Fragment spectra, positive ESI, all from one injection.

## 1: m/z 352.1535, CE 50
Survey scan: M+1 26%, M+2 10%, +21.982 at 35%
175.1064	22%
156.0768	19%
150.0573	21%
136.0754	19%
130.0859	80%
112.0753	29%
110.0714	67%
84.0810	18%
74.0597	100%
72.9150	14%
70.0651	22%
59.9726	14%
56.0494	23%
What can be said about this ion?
[M+H]+ of C13H25N3O6S; a weak lead is Thr-Thr-Met, CSCCC(NC(=O)C(NC(=O)C(N)C(C)O)C(C)O)C(=O)O or something close to it. Estimated probability 0.52. tR 8.0 min.
Ranked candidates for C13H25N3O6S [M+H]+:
- Thr-Thr-Met, CSCCC(NC(=O)C(NC(=O)C(N)C(C)O)C(C)O)C(=O)O (0.46)
- something else (0.54)
Peak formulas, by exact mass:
- 156.0768 = C6H10N3O2+ loss of C7H16O4S
- 150.0573 = C5H12NO2S+
- 136.0754 = C8H10NO+
- 130.0859 = C6H12NO2+
- 112.0753 = C6H10NO+
- 110.0714 = C5H8N3+
- 84.0810 = C5H10N+
- 74.0597 = C3H8NO+
- 70.0651 = C4H8N+
- 56.0494 = C3H6N+

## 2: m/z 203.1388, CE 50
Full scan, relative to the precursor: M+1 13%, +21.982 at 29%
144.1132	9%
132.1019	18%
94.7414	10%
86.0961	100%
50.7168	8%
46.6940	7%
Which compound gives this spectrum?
C9H19N2O3+; most likely C9H18N2O3 as [M+H]+. No structure assigned. Class: Carboxylic acids and derivatives. Estimated probability 0.76. tR 8.1 min.
Ranked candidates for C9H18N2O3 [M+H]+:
- Ala-Leu, CC(C)CC(NC(=O)C(C)N)C(=O)O (0.37)
- Leu-ala, CC(C)CC(N)C(=O)NC(C)C(=O)O (0.07)
- Ala-Ile, CCC(C)C(NC(=O)C(C)N)C(=O)O (0.05)
- H-Beta-Ala-Leu-OH, CC(C)CC(NC(=O)CCN)C(=O)O (0.04)
- something else (0.47)
Peak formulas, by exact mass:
- 132.1019 = C6H14NO2+ loss of C3H5NO
- 86.0961 = C5H12N+ loss of C4H7NO3

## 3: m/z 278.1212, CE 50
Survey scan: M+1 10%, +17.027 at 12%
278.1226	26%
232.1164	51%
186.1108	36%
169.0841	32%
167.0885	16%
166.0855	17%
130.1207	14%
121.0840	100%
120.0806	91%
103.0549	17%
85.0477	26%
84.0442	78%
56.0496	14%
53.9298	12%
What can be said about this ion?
Ion formula C14H17N2O4+; adduct and structure open. What was isolated is the M+1 isotope of that ion. tR 8.0 min.

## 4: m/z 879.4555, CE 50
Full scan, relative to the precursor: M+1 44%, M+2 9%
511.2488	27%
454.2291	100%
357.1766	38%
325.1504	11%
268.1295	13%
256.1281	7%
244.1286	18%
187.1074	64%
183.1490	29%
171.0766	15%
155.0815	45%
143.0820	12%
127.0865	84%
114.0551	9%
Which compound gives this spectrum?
Tentative composition C39H63N10O13+. Estimated probability 0.68. tR 8.0 min.
Peak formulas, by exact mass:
- 511.2488 = C21H39N2O12+
- 357.1766 = C15H25N4O6+
- 325.1504 = C14H21N4O5+
- 256.1281 = C11H18N3O4+
- 244.1286 = C10H18N3O4+
- 187.1074 = C8H15N2O3+
- 183.1490 = C10H19N2O+
- 171.0766 = C7H11N2O3+
- 155.0815 = C7H11N2O2+
- 143.0820 = C6H11N2O2+
- 127.0865 = C6H11N2O+
- 114.0551 = C5H8NO2+

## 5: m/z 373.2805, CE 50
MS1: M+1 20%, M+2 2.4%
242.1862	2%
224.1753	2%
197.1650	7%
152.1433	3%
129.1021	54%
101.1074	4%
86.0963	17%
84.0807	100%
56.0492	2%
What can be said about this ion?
[M+H]+ of C18H36N4O4; a weak lead is Leu-Lys-Leu, CC(C)CC(N)C(=O)NC(CCCCN)C(=O)NC(CC(C)C)C(=O)O or something close to it. Class: Polypeptides. Estimated probability 0.53. tR 8.0 min.
Peak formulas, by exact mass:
- 197.1650 = C11H21N2O+ loss of C7H16N2O3
- 129.1021 = C6H13N2O+
- 86.0963 = C5H12N+
- 84.0807 = C5H10N+

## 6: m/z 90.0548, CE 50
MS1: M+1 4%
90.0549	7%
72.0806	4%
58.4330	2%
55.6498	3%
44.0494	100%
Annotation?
[M+H]+ of C3H7NO2; best candidate, uncertain: Alanine, CC(N)C(=O)O. Class: Carboxylic acids and derivatives. Estimated probability 0.51. tR 8.0 min.
Ranked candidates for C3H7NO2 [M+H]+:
- Alanine, CC(N)C(=O)O (0.51)
- Sarcosine, CNCC(=O)O (0.13)
- something else (0.36)
Peak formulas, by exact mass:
- 90.0549 = precursor
- 44.0494 = C2H6N+ loss of CH2O2

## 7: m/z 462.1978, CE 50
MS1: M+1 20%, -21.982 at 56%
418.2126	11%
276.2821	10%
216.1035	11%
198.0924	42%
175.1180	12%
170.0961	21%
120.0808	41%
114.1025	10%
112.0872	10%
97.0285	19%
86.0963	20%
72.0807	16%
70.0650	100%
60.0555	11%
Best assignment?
Small ions: 170.0961 C12H12N+, 120.0808 C8H10N+, 114.1025 C5H12N3+, 112.0872 C5H10N3+, 97.0285 C5H5O2+, 86.0963 C5H12N+, 72.0807 C4H10N+, 70.0650 C4H8N+. Possible markers: 120.0808 (phenylalanine immonium), 86.0963 (leucine or isoleucine immonium), 70.0650 (proline immonium). tR 7.9 min.

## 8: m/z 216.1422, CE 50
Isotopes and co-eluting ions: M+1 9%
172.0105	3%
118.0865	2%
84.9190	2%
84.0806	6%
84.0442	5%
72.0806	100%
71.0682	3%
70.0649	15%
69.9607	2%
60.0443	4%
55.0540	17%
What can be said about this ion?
Tentative composition C11H22NOS+. Estimated probability 0.74. tR 7.9 min.
Peak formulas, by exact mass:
- 84.0806 = C5H10N+ loss of C6H12OS
- 84.0442 = C4H6NO+ loss of C7H16S
- 72.0806 = C4H10N+ loss of C7H12OS
- 70.0649 = C4H8N+ loss of C7H14OS
- 60.0443 = C2H6NO+ loss of C9H16S
- 55.0540 = C4H7+ loss of C7H15NOS

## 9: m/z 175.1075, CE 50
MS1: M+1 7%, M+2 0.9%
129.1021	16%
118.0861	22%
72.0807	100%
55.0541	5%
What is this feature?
Likely Gly-Val, CC(C)C(NC(=O)CN)C(=O)O or a close isomer (C7H14N2O3, [M+H]+). Class: Carboxylic acids and derivatives. Estimated probability 0.80. tR 8.0 min.
Ranked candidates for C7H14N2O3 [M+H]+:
- Gly-Val, CC(C)C(NC(=O)CN)C(=O)O (0.80)
- something else (0.20)
Peak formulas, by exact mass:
- 129.1021 = C6H13N2O+ loss of CH2O2
- 118.0861 = C5H12NO2+ loss of C2H3NO
- 72.0807 = C4H10N+ loss of C3H5NO3
- 55.0541 = C4H7+ loss of C3H8N2O3

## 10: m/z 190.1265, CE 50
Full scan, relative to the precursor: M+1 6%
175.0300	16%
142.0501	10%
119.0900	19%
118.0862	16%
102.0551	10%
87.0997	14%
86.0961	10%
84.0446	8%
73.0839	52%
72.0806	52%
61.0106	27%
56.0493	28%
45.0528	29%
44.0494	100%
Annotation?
Ion formula C8H17N2O3+; adduct and structure open. What was isolated is the M+1 isotope of that ion. Estimated probability 0.96. tR 7.9 min.

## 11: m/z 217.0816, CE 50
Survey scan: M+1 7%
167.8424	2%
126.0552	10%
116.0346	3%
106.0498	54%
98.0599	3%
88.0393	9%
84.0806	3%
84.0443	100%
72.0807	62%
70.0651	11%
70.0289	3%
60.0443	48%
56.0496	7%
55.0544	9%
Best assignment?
[M+H]+ of C8H12N2O5; a weak lead is O=C1CCC(C(=O)NC(CO)C(=O)O)N1 or something close to it. Class: Carboxylic acids and derivatives. Estimated probability 0.51. tR 8.0 min.
Ranked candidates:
- O=C1CCC(C(=O)NC(CO)C(=O)O)N1 as [M+H]+ (0.35)
- H-glu-ser-oh, NC(CCC(=O)O)C(=O)NC(CO)C(=O)O as [M+H-H2O]+ (0.09)
- something else (0.56)
Peak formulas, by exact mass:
- 126.0552 = C6H8NO2+ loss of C2H5NO3
- 106.0498 = C3H8NO3+ loss of C5H5NO2
- 88.0393 = C3H6NO2+ loss of C5H7NO3
- 84.0443 = C4H6NO+ loss of C4H7NO4
- 72.0807 = C4H10N+ loss of C4H3NO5
- 70.0651 = C4H8N+ loss of C4H5NO5
- 60.0443 = C2H6NO+ loss of C6H7NO4
- 56.0496 = C3H6N+ loss of C5H7NO5
- 55.0544 = C4H7+ loss of C4H6N2O5

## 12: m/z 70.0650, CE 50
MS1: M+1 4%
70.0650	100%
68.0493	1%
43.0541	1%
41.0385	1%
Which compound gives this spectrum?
Ion formula C4H8N+; adduct and structure open. May be an in-source fragment. Estimated probability 0.99. tR 8.0 min.
Peak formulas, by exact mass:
- 70.0650 = precursor
- 43.0541 = C3H7+ loss of HCN
- 41.0385 = C3H5+ loss of CH3N

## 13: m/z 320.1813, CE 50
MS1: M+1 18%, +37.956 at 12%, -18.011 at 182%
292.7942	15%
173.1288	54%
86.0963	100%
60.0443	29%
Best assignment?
Tentative composition C13H26N3O6+. Estimated probability 0.83. tR 7.9 min.
Ranked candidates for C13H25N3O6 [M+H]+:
- Ser-Ile-Thr, CCC(C)C(NC(=O)C(N)CO)C(=O)NC(C(=O)O)C(C)O (0.09)
- Ser-Leu-Thr, CC(C)CC(NC(=O)C(N)CO)C(=O)NC(C(=O)O)C(C)O (0.06)
- something else (0.85)
Peak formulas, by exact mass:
- 173.1288 = C8H17N2O2+ loss of C5H9NO4
- 86.0963 = C5H12N+
- 60.0443 = C2H6NO+

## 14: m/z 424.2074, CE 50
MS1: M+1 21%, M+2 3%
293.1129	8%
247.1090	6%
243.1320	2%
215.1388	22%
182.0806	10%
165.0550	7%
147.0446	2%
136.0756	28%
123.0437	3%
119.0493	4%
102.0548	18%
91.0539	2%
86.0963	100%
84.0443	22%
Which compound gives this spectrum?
[M+H]+ of C20H29N3O7; a weak lead is Ile-Glu-Tyr, CCC(C)C(N)C(=O)NC(CCC(=O)O)C(=O)NC(Cc1ccc(O)cc1)C(=O)O or something close to it. Class: Polypeptides. Estimated probability 0.53. tR 8.0 min.
Ranked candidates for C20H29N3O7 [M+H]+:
- Ile-Glu-Tyr, CCC(C)C(N)C(=O)NC(CCC(=O)O)C(=O)NC(Cc1ccc(O)cc1)C(=O)O (0.33)
- Leu-Glu-Tyr, CC(C)CC(N)C(=O)NC(CCC(=O)O)C(=O)NC(Cc1ccc(O)cc1)C(=O)O (0.05)
- something else (0.62)
Peak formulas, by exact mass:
- 293.1129 = C14H17N2O5+ loss of C6H13NO2
- 215.1388 = C10H19N2O3+
- 182.0806 = C9H12NO3+
- 165.0550 = C9H9O3+
- 136.0756 = C8H10NO+
- 102.0548 = C4H8NO2+
- 86.0963 = C5H12N+
- 84.0443 = C4H6NO+

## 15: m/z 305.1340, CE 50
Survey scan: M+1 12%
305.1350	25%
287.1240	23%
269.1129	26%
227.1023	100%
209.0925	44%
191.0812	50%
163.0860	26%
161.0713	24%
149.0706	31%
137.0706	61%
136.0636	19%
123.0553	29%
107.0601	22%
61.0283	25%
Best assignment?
Likely Deoxyfructosazine, OCC(O)C(O)Cc1cnc(C(O)C(O)C(O)CO)cn1 or a close isomer (C12H20N2O7, [M+H]+). Estimated probability 0.78. tR 8.1 min.
Ranked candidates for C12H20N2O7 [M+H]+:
- Deoxyfructosazine, OCC(O)C(O)Cc1cnc(C(O)C(O)C(O)CO)cn1 (0.31)
- OCC(O)C(O)Cc1cncc(C(O)C(O)C(O)CO)n1 (0.11)
- something else (0.58)
Peak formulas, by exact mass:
- 305.1350 = precursor
- 287.1240 = C12H19N2O6+ loss of H2O
- 269.1129 = C12H17N2O5+ loss of 2 H2O
- 227.1023 = C10H15N2O4+ loss of C2H6O3
- 209.0925 = C10H13N2O3+ loss of C2H8O4
- 191.0812 = C10H11N2O2+ loss of C2H10O5
- 163.0860 = C9H11N2O+ loss of C3H10O6
- 161.0713 = C9H9N2O+ loss of C3H12O6
- 149.0706 = C8H9N2O+ loss of C4H12O6
- 137.0706 = C7H9N2O+ loss of C5H12O6
- 136.0636 = C7H8N2O+•
- 123.0553 = C6H7N2O+ loss of C6H14O6
- 107.0601 = C6H7N2+ loss of C6H14O7
- 61.0283 = C2H5O2+

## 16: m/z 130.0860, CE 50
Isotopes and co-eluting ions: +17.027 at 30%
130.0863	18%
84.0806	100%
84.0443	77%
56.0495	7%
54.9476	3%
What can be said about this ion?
[M+H]+ of C6H11NO2; best candidate, uncertain: Pipecolic acid, O=C(O)C1CCCCN1. Class: Carboxylic acids and derivatives. Estimated probability 0.70. tR 7.9 min.
Ranked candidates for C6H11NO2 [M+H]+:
- Pipecolic acid, O=C(O)C1CCCCN1 (0.70)
- something else (0.30)
Peak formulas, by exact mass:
- 130.0863 = precursor
- 84.0806 = C5H10N+ loss of CH2O2
- 84.0443 = C4H6NO+ loss of C2H6O
- 56.0495 = C3H6N+ loss of C3H6O2

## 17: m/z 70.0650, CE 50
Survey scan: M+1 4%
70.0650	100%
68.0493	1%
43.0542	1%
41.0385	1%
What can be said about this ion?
Ion formula C4H8N+; adduct and structure open. May be an in-source fragment. Estimated probability 0.99. tR 8.1 min.
Peak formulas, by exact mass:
- 70.0650 = precursor
- 43.0542 = C3H7+ loss of HCN
- 41.0385 = C3H5+ loss of CH3N

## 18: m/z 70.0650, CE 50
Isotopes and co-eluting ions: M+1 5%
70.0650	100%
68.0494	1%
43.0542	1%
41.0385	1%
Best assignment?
Ion formula C4H8N+; adduct and structure open. May be an in-source fragment. Estimated probability 0.99. tR 8.0 min.
Peak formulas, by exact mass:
- 70.0650 = precursor
- 43.0542 = C3H7+ loss of HCN
- 41.0385 = C3H5+ loss of CH3N

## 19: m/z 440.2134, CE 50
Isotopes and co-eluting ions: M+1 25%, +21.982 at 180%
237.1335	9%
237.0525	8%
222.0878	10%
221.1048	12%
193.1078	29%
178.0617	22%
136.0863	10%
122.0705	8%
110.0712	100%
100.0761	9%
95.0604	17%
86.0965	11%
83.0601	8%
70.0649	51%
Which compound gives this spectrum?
Tentative composition C19H30N5O7+. Estimated probability 0.53. tR 7.9 min.
Peak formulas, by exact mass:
- 222.0878 = C10H12N3O3+
- 221.1048 = C12H15NO3+•
- 178.0617 = C8H8N3O2+
- 136.0863 = C7H10N3+
- 122.0705 = C6H8N3+
- 110.0712 = C5H8N3+
- 100.0761 = C5H10NO+
- 95.0604 = C5H7N2+
- 86.0965 = C5H12N+
- 83.0601 = C4H7N2+
- 70.0649 = C4H8N+

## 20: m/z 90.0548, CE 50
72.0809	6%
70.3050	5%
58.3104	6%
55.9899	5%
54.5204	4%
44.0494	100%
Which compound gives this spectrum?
C3H8NO2+; most likely C3H7NO2 as [M+H]+. No structure assigned. Estimated probability 0.83. tR 8.1 min.
Ranked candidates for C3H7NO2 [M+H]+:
- Alanine, CC(N)C(=O)O (0.34)
- beta-Alanine, NCCC(=O)O (0.04)
- Sarcosine, CNCC(=O)O (0.04)
- something else (0.58)
Peak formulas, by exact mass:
- 44.0494 = C2H6N+ loss of CH2O2

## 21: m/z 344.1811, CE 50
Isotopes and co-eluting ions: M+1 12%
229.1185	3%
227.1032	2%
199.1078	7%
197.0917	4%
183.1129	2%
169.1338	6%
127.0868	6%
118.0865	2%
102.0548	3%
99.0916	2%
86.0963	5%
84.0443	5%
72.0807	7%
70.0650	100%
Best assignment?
[M+H]+ of C15H25N3O6; a weak lead is Pro-Glu-Val, CC(C)C(NC(=O)C(CCC(=O)O)NC(=O)C1CCCN1)C(=O)O or something close to it. Estimated probability 0.58. tR 8.0 min.
Ranked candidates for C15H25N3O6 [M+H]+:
- Pro-Glu-Val, CC(C)C(NC(=O)C(CCC(=O)O)NC(=O)C1CCCN1)C(=O)O (0.58)
- something else (0.42)
Peak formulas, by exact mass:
- 199.1078 = C9H15N2O3+ loss of C6H11NO3
- 169.1338 = C9H17N2O+ loss of C6H9NO5
- 127.0868 = C6H11N2O+
- 86.0963 = C5H12N+
- 84.0443 = C4H6NO+
- 72.0807 = C4H10N+
- 70.0650 = C4H8N+

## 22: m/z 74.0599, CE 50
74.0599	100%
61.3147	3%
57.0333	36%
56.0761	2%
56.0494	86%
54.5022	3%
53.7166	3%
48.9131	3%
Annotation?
Ion formula C3H8NO+; adduct and structure open. May be an in-source fragment. Estimated probability 1.00. tR 8.1 min.
Peak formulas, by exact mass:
- 74.0599 = precursor
- 57.0333 = C3H5O+ loss of NH3
- 56.0494 = C3H6N+ loss of H2O

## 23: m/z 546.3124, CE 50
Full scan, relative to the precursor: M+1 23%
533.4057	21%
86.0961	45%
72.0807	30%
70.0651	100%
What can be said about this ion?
Tentative composition C24H44N5O9+. The call may need more than this one scan. Estimated probability 0.70. tR 7.9 min.
Peak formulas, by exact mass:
- 86.0961 = C5H12N+
- 72.0807 = C4H10N+
- 70.0651 = C4H8N+

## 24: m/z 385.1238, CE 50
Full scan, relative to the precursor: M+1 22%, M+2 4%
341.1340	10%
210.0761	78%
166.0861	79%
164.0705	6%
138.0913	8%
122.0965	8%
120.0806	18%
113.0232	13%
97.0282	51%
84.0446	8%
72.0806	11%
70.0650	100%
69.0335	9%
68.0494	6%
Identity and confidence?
Tentative formulas, best first: C16H21N2O9+ (97% of fragment height). The first would be C16H20N2O9 as [M+H]+. If C16H21N2O9+: peaks explained: 341.1340 C15H21N2O7+, 210.0761 C10H12NO4+, 166.0861 C9H12NO2+, 164.0705 C9H10NO2+, 138.0913 C8H12NO+, 122.0965 C8H12N+, 120.0806 C8H10N+, 113.0232 C5H5O3+, 97.0282 C5H5O2+, 84.0446 C4H6NO+, 72.0806 C4H10N+, 70.0650 C4H8N+, 69.0335 C4H5O+, 68.0494 C4H6N+. tR 8.0 min.

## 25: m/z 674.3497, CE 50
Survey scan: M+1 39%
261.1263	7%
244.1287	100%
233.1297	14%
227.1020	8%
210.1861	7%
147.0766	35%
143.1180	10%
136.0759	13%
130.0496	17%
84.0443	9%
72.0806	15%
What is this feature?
[M+H]+ of C32H47N7O9; a weak lead is CC(N)C(=O)NC(C(=O)N1CCCC1C(=O)NC(Cc1ccc(O)cc1)C(=O)N1CCCC1C(=O)NC(CCC(N)=O)C(=O)O)C(C)C or something close to it. Estimated probability 0.52. tR 8.0 min.
Ranked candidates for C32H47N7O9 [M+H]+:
- CC(N)C(=O)NC(C(=O)N1CCCC1C(=O)NC(Cc1ccc(O)cc1)C(=O)N1CCCC1C(=O)NC(CCC(N)=O)C(=O)O)C(C)C (0.30)
- something else (0.70)
Peak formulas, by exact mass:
- 261.1263 = C19H17O+
- 244.1287 = C10H18N3O4+
- 227.1020 = C10H15N2O4+
- 147.0766 = C5H11N2O3+
- 143.1180 = C7H15N2O+
- 136.0759 = C8H10NO+
- 130.0496 = C5H8NO3+
- 84.0443 = C4H6NO+
- 72.0806 = C4H10N+

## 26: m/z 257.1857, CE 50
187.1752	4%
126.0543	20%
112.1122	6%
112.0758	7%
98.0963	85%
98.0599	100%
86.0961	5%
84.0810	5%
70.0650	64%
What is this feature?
Tentative composition C13H25N2O3+. Estimated probability 0.83. The spectrum may be mixed. tR 8.1 min.
Peak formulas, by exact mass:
- 126.0543 = C6H8NO2+ loss of C7H17NO
- 112.1122 = C7H14N+ loss of C6H11NO3
- 112.0758 = C6H10NO+ loss of C7H15NO2
- 98.0963 = C6H12N+ loss of C7H13NO3
- 98.0599 = C5H8NO+ loss of C8H17NO2
- 86.0961 = C5H12N+ loss of C8H13NO3
- 84.0810 = C5H10N+ loss of C8H15NO3
- 70.0650 = C4H8N+ loss of C9H17NO3

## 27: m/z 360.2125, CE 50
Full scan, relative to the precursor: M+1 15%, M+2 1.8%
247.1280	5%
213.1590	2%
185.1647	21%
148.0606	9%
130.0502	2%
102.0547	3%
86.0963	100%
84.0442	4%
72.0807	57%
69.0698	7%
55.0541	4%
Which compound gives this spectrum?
[M+H]+ of C16H29N3O6; a weak lead is Ile-Val-Glu, CCC(C)C(N)C(=O)NC(C(=O)NC(CCC(=O)O)C(=O)O)C(C)C or something close to it. Class: Polypeptides. Estimated probability 0.52. tR 7.9 min.
Ranked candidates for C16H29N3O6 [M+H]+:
- Ile-Val-Glu, CCC(C)C(N)C(=O)NC(C(=O)NC(CCC(=O)O)C(=O)O)C(C)C (0.30)
- Leu-Val-Glu, CC(C)CC(N)C(=O)NC(C(=O)NC(CCC(=O)O)C(=O)O)C(C)C (0.06)
- Val-Ile-Glu, CCC(C)C(NC(=O)C(N)C(C)C)C(=O)NC(CCC(=O)O)C(=O)O (0.04)
- something else (0.60)
Peak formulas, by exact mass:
- 247.1280 = C10H19N2O5+ loss of C6H11NO
- 185.1647 = C10H21N2O+ loss of C6H9NO5
- 148.0606 = C5H10NO4+
- 86.0963 = C5H12N+
- 84.0442 = C4H6NO+
- 72.0807 = C4H10N+
- 69.0698 = C5H9+
- 55.0541 = C4H7+

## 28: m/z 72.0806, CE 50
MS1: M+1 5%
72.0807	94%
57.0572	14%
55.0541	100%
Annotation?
Ion formula C4H10N+; adduct and structure open. May be an in-source fragment. Estimated probability 1.00. tR 8.0 min.
Peak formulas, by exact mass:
- 72.0807 = precursor
- 55.0541 = C4H7+ loss of NH3

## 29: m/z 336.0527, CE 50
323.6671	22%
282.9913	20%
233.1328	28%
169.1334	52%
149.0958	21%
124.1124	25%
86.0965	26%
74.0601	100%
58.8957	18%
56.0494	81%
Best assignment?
Small ions: 124.1124 C8H14N+, 86.0965 C5H12N+, 74.0601 C3H8NO+, 56.0494 C3H6N+. Possible markers: 86.0965 (leucine or isoleucine immonium). The spectrum may be mixed. tR 8.1 min.

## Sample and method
Source: Escherichia coli
Mass spectrometer: Thermo Orbitrap Exploris 240
Time: 2 h
Strain: clinical isolate
Dose: 4x MIC
Material: culture supernatant
Study: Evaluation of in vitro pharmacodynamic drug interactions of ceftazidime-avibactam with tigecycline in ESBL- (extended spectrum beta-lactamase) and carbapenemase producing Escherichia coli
